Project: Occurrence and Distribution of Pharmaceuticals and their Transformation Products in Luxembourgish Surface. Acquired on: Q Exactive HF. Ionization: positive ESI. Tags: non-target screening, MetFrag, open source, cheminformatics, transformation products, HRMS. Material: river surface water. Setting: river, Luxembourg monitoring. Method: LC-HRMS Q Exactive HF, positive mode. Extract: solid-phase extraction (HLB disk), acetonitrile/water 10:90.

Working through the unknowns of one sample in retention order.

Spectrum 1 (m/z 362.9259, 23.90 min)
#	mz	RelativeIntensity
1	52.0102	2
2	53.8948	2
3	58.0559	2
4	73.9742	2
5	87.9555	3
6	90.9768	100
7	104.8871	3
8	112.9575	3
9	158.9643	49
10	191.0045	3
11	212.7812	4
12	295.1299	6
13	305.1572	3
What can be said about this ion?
Likely inorganic or metal-containing ion.

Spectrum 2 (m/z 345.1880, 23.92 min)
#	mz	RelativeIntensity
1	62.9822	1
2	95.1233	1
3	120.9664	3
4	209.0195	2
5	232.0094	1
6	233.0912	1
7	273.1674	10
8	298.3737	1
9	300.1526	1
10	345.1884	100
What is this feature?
C15H30NaO7+; most likely C15H30O7 as [M+Na]+. No structure assigned. This scan alone may not settle the call.
Ranked candidates for C15H30O7 [M+Na]+: 0.45 CCCCOCCOCCOCCOCCOCCC(=O)O | 0.03 CC(O)COC(C)COC(C)COC(C)COCCC(=O)O | 0.52 other
Assigned peaks: 273.1674 C12H26NaO5+ | 345.1884 precursor

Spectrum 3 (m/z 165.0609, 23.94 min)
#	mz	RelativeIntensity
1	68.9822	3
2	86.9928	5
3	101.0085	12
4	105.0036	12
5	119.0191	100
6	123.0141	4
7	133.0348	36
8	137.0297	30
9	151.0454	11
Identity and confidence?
Reads as magnesium adduct ion (MgC4H13O5+).

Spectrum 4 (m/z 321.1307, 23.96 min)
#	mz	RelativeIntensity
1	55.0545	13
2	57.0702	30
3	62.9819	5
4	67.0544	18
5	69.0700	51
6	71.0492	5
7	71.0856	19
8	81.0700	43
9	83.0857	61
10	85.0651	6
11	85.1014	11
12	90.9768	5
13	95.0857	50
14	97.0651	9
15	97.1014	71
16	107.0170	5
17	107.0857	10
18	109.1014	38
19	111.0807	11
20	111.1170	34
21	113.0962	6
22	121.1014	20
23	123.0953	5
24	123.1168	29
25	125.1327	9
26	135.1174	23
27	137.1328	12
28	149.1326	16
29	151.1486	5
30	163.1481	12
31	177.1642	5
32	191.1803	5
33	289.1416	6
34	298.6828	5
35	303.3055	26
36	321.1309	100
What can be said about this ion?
Ranked ion formulas (unconfirmed): C21H21OS+, score 0.83. If C21H21OS+: fragment formulas: 135.1174 C10H15+, 123.1168 C9H15+, 121.1014 C9H13+, 113.0962 C7H13O+, 111.0807 C7H11O+, 109.1014 C8H13+, 107.0857 C8H11+, 97.1014 C7H13+, 97.0651 C6H9O+, 95.0857 C7H11+, 85.1014 C6H13+, 85.0651 C5H9O+, 83.0857 C6H11+, 81.0700 C6H9+, 71.0856 C5H11+, 71.0492 C4H7O+, 69.0700 C5H9+, 67.0544 C5H7+, 57.0702 C4H9+, 55.0545 C4H7+.

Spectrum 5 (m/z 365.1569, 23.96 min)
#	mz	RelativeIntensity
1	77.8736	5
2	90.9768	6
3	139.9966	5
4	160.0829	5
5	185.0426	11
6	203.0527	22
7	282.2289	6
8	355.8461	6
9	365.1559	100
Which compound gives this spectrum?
Tentative composition C17H26NaO7+.

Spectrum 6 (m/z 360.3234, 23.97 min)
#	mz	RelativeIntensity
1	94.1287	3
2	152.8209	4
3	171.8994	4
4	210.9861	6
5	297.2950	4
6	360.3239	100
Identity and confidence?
The ion is C22H43NNaO+. This ion alone may not settle the call.

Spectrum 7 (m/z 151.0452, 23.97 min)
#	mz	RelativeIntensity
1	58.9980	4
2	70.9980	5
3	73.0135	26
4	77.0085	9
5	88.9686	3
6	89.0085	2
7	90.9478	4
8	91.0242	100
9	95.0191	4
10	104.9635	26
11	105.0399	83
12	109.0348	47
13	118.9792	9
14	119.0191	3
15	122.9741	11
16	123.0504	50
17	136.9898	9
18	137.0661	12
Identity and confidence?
Losses from the precursor: CO to 123.0504, C2H2O to 109.0348, CH2O2 to 105.0399, C2H4O2 to 91.0242.

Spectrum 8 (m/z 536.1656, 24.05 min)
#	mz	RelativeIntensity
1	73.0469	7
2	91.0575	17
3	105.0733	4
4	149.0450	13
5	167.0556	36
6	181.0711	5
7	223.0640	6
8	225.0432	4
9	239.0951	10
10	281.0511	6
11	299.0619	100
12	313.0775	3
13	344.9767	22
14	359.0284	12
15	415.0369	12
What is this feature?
Likely siloxane background ion.

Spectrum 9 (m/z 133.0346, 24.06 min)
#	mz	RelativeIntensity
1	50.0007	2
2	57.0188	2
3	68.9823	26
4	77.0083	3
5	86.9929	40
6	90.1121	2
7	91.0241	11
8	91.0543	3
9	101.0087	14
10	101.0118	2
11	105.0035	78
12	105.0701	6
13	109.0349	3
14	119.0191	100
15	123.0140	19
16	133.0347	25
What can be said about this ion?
Reads as magnesium adduct ion (MgC3H9O4+).

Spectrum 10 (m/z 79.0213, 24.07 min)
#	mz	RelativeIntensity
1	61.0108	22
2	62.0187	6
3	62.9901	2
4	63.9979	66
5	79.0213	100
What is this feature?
C2H6OS, seen as [M+H]+; assigned to Dimethyl sulfoxide, C[S+](C)[O-].
Ranked candidates for C2H6OS [M+H]+: 0.90 Dimethyl sulfoxide, C[S+](C)[O-] | 0.10 other
Assigned peaks: 61.0108 C2H5S+ | 79.0213 precursor

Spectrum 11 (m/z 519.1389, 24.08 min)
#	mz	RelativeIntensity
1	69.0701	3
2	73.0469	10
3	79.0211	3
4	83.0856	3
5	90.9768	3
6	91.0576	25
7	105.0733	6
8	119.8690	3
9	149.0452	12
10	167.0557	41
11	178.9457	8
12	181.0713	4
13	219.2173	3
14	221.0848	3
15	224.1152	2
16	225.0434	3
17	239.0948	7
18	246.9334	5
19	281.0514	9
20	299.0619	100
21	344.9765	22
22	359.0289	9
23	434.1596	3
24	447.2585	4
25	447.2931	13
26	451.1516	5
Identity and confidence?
Likely siloxane background ion.

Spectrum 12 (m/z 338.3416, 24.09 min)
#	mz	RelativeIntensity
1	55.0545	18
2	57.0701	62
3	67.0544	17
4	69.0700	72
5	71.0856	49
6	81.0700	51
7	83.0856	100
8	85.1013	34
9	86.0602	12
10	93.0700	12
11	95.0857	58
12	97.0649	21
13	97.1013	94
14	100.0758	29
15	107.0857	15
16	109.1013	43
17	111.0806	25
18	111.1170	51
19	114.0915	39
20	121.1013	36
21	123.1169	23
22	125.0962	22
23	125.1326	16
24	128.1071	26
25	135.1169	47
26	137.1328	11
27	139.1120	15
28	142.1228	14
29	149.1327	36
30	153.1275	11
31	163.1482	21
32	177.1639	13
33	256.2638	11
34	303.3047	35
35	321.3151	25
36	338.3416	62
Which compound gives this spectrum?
C22H44NO+; most likely C22H43NO as [M+H]+. No structure assigned. Class: Fatty Acyls.
Assigned peaks: 55.0545 C4H7+ | 57.0701 C4H9+ | 67.0544 C5H7+ | 69.0700 C5H9+ | 71.0856 C5H11+ | 81.0700 C6H9+ | 83.0856 C6H11+ | 85.1013 C6H13+ | 86.0602 C4H8NO+ | 93.0700 C7H9+ | 95.0857 C7H11+ | 97.0649 C6H9O+ | 97.1013 C7H13+ | 100.0758 C5H10NO+ | 107.0857 C8H11+ | 109.1013 C8H13+ | 111.0806 C7H11O+ | 111.1170 C8H15+ | 114.0915 C6H12NO+ | 121.1013 C9H13+ | 123.1169 C9H15+ | 125.0962 C8H13O+ | 125.1326 C9H17+ | 128.1071 C7H14NO+ | 135.1169 C10H15+ | 137.1328 C10H17+ | 139.1120 C9H15O+ | 142.1228 C8H16NO+ | 149.1327 C11H17+ | 153.1275 C10H17O+ | 163.1482 C12H19+ | 177.1639 C13H21+ | 256.2638 C16H34NO+ | 303.3047 C22H39+ | 321.3151 C22H41O+ | 338.3416 precursor

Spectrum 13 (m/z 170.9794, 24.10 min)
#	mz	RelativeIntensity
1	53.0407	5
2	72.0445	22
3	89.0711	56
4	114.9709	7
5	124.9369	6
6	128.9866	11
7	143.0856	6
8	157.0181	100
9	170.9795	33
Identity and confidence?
Unassigned.

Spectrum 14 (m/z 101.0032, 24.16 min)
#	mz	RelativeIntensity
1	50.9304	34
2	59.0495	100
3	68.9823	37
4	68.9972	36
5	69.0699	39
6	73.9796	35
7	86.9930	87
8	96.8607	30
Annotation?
Tentative composition C2H6NaOS+. This ion alone may not settle the call.

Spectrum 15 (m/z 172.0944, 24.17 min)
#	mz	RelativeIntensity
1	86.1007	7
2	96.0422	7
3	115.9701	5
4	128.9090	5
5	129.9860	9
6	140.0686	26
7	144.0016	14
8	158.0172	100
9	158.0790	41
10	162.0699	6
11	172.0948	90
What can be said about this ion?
Reads as magnesium adduct ion (MgC7H16O3+).

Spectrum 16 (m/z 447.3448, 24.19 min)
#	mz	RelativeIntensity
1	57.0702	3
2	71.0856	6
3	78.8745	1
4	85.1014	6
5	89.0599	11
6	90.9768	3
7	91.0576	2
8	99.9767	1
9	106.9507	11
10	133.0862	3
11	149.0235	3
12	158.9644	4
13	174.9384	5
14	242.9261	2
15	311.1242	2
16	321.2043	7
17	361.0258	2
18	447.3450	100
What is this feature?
The ion is C26H48NaO4+.
Assigned peaks: 57.0702 C4H9+ | 71.0856 C5H11+ | 85.1014 C6H13+ | 321.2043 C17H30NaO4+ | 447.3450 precursor
